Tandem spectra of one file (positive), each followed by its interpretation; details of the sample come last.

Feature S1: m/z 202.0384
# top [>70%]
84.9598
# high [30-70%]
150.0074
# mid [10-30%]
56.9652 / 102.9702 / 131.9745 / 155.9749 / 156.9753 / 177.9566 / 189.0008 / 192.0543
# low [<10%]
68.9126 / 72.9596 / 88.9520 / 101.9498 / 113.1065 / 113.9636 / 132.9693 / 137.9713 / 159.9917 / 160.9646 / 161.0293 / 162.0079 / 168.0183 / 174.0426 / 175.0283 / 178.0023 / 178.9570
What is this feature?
Likely inorganic or metal-containing ion. Elutes at 0.3 min.

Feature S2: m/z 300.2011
# top [>70%]
89.0597 [C4H9O2+]
# high [30-70%]
133.0862 [C6H13O3+]
# mid [10-30%]
177.1105 / 236.9216 / 254.9318 / 283.1747 [C12H27O7+ loss of NH3]
# low [<10%]
51.0185 / 52.9210 / 54.0245 / 66.0915 / 68.0887 / 215.9023 / 236.8763 / 244.2109 / 254.8877
Annotation?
Likely Hexaethylene glycol, OCCOCCOCCOCCOCCOCCO (C12H26O7, [M+NH4]+). Class: Organooxygen compounds. This scan alone may not settle the call. Elutes at 3.2 min.
Candidates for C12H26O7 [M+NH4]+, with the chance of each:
  Hexaethylene glycol, OCCOCCOCCOCCOCCOCCO: 0.88
  other: 0.12

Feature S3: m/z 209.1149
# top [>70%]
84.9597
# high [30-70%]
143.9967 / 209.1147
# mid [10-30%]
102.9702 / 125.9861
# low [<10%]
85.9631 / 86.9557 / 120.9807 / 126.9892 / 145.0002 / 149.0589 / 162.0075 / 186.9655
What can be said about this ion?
Best ion formula, uncertain: C10H18NaO3+. This spectrum alone may not be enough to confirm it. Some main peaks are unassigned, so the spectrum may be mixed. Elutes at 4.2 min.

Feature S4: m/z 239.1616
# top [>70%]
239.1619 [C12H24NaO3+ precursor]
# mid [10-30%]
89.0597
# low [<10%]
84.9600 / 119.1198 / 123.0414 [C5H8NaO2+] / 198.0025
Which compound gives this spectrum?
Best ion formula, uncertain: C12H24NaO3+. This ion alone may not settle the call. Elutes at 4.6 min.

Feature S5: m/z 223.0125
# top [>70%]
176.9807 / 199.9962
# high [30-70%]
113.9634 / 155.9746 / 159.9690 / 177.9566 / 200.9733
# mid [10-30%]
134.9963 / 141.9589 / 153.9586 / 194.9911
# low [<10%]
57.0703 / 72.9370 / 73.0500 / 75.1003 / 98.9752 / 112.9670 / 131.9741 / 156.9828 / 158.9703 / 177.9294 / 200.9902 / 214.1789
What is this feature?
Likely inorganic or metal-containing ion. Elutes at 5.0 min.

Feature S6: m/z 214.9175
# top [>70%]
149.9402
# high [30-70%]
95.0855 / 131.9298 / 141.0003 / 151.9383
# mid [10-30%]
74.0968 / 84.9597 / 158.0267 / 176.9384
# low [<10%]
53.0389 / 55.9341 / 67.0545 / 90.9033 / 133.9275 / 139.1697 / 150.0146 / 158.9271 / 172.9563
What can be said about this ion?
Likely inorganic or metal-containing ion. Elutes at 5.7 min.

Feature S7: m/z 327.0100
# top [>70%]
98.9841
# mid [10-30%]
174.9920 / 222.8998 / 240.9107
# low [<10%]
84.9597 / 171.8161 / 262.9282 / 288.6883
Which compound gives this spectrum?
Best ion formula, uncertain: C9H19Cl3O4P+. Class: Organic phosphoric acids and derivatives. Elutes at 6.3 min.

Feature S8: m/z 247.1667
# top [>70%]
124.0870 [C6H10N3+]
# low [<10%]
59.0165 / 77.9810 / 148.0873 / 239.7486
Identity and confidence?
Best ion formula, uncertain: C12H19N6+. This scan alone may not settle the call. Elutes at 7.5 min.

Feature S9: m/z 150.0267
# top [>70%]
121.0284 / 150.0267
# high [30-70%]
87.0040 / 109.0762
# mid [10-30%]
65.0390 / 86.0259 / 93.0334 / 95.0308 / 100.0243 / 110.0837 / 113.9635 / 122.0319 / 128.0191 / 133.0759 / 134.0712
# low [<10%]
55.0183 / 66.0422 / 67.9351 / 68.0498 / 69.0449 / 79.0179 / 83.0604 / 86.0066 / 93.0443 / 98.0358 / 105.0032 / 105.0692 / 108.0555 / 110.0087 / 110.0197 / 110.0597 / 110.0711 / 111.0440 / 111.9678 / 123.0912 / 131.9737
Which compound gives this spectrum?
Best ion formula, uncertain: C8H5O3+. The selected precursor is its M+1 isotope peak. Elutes at 7.6 min.

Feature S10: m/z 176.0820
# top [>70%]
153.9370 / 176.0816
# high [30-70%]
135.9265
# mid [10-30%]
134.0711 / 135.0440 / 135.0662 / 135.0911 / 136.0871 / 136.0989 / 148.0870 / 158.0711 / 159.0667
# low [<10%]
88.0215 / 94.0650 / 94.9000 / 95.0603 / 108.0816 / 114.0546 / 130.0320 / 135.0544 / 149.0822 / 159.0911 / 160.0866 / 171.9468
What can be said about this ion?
Best ion formula, uncertain: C9H10N3O+. Elutes at 8.5 min.

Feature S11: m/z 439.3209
# top [>70%]
57.0704 [C4H9+] / 353.2474 [C24H33O2+ loss of C5H10O]
# high [30-70%]
439.3216 [C29H43O3+ precursor]
# mid [10-30%]
115.9640 / 354.2508
# low [<10%]
53.9250 / 80.9479 / 82.0824 / 95.0859 [C7H11+] / 194.0189 / 214.9533 / 297.1844 [C20H25O2+] / 342.8506
Which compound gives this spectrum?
Ion C29H43O3+, likely [M+H]+ of C29H42O3; structure open. Elutes at 8.8 min.

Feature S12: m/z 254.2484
# top [>70%]
254.2476 [C16H32NO+ precursor]
# high [30-70%]
69.0702 [C5H9+] / 212.2378 [C14H30N+ loss of C2H2O]
# mid [10-30%]
57.0704 [C4H9+] / 60.0448 [C2H6NO+] / 83.0856 [C6H11+] / 97.1014 [C7H13+] / 111.1164 [C8H15+]
# low [<10%]
50.9986 / 71.0860 [C5H11+] / 85.1012 [C6H13+] / 168.8130 / 183.9568 / 208.8845 / 213.1142 / 225.9126
Best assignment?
Ion C16H32NO+, likely [M+H]+ of C16H31NO; structure open. Elutes at 9.2 min.

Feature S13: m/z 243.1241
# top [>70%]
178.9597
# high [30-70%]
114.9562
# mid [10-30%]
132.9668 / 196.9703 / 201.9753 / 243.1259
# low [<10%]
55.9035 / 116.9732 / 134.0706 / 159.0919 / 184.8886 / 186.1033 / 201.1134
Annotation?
Likely inorganic or metal-containing ion. Elutes at 9.2 min.

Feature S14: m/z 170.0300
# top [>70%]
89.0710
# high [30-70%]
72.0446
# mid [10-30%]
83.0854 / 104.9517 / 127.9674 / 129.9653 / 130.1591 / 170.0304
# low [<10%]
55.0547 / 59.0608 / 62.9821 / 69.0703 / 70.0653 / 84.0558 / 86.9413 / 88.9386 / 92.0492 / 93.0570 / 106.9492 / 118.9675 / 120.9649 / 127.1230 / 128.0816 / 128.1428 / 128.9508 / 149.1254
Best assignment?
No confident formula. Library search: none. Elutes at 11.3 min.

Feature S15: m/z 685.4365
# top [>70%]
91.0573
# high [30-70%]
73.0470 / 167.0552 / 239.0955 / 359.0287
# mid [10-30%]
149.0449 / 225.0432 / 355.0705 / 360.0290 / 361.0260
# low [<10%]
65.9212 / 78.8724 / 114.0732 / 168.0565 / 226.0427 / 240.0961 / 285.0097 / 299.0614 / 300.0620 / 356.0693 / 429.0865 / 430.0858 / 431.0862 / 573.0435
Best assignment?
Likely siloxane background ion. Elutes at 11.4 min.

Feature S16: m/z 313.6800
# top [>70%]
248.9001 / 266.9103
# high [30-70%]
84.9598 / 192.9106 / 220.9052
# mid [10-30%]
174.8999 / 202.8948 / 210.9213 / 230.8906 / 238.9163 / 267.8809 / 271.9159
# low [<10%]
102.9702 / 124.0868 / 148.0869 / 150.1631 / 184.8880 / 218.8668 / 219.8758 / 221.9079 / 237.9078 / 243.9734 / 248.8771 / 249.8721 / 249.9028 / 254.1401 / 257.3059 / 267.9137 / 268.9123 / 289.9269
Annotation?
Likely inorganic or metal-containing ion. Elutes at 11.9 min.

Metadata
Source given for the study: food fermentation metagenome
Mass spectrometer: Q Exactive
Preparation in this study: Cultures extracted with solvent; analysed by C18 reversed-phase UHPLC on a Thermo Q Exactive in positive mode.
Method: C18 RP-UHPLC positive, Q Exactive
Project: cheese cultures - Jan 2018
Keywords: cheese, bacteria, fungi, untargeted
Repository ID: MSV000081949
